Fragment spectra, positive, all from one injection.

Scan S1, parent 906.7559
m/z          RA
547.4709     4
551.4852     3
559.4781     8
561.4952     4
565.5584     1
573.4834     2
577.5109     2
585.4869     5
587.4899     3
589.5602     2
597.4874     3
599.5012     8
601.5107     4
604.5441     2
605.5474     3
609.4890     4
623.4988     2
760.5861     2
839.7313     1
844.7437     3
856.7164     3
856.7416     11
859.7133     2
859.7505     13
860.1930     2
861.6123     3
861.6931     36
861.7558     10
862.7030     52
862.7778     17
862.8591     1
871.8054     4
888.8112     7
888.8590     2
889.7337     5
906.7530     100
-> Best ion formula, uncertain: C58H100NO6+. Elutes at 598 s.
Peaks: 547.4709 = C35H63O4+; 551.4852 = C38H63O2+; 585.4869 = C38H65O4+; 597.4874 = C39H65O4+; 599.5012 = C39H67O4+; 605.5474 = C39H73O4+; 609.4890 = C40H65O4+; 856.7164 = C57H94NO4+; 856.7416 = C54H98NO6+; 861.6931 = C56H93O6+; 861.7558 = C57H99NO4+•; 862.7030 = C56H94O6+•; 889.7337 = C58H97O6+; 906.7530 = C58H100NO6+ (precursor)

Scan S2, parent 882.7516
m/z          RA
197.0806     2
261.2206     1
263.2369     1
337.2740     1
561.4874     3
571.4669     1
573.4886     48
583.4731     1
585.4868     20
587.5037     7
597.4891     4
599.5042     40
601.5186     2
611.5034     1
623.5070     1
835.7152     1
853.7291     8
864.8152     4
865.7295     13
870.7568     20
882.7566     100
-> Best ion formula, uncertain: C56H100NO6+. Elutes at 601 s.
Peaks: 197.0806 = C10H13O4+; 561.4874 = C36H65O4+; 573.4886 = C37H65O4+; 585.4868 = C38H65O4+; 587.5037 = C38H67O4+; 597.4891 = C39H65O4+; 599.5042 = C39H67O4+; 601.5186 = C39H69O4+; 853.7291 = C55H97O6+; 865.7295 = C56H97O6+; 882.7566 = C56H100NO6+ (precursor)

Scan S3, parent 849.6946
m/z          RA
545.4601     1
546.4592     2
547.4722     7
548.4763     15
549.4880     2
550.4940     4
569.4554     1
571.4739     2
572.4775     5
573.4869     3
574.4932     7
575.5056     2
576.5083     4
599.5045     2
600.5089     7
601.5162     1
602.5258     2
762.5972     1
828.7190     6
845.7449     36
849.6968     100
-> Best ion formula, uncertain: C53H94NaO6+. Class: Glycerolipids. Elutes at 603 s.

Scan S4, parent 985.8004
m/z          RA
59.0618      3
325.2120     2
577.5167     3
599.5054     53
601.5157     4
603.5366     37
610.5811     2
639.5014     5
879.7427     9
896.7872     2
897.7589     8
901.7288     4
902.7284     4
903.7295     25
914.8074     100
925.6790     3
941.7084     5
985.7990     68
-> Best ion formula, uncertain: C63H105N2O6+. This ion alone may not settle the call. Elutes at 604 s.
Peaks: 599.5054 = C39H67O4+; 603.5366 = C39H71O4+; 639.5014 = C41H67O5+; 879.7427 = C57H99O6+; 902.7284 = C58H96NO6+; 985.7990 = C63H105N2O6+ (precursor)

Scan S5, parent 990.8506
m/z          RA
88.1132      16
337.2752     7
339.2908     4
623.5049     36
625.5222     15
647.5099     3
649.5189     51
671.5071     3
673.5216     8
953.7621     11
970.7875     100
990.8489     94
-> Best ion formula, uncertain: C64H112NO6+. Elutes at 607 s.
Peaks: 337.2752 = C21H37O3+; 623.5049 = C41H67O4+; 625.5222 = C41H69O4+; 649.5189 = C43H69O4+; 990.8489 = C64H112NO6+ (precursor)

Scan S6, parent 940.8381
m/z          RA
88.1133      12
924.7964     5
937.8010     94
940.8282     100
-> Best ion formula, uncertain: C60H110NO6+. This scan alone may not settle the call. Elutes at 608 s.

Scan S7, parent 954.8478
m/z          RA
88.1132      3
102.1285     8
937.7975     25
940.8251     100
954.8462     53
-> Best ion formula, uncertain: C61H112NO6+. This scan alone may not settle the call. Elutes at 609 s.

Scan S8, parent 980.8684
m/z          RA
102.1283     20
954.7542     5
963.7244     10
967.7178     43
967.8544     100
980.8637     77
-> Best ion formula, uncertain: C63H114NO6+. Elutes at 609 s.
Peaks: 967.8544 = C62H113NO6+•; 980.8637 = C63H114NO6+ (precursor)

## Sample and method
Organism or sample type: Mus musculus
Material: plasma
Treatment: maternal control diet plus BPA
Time: 10 months
Data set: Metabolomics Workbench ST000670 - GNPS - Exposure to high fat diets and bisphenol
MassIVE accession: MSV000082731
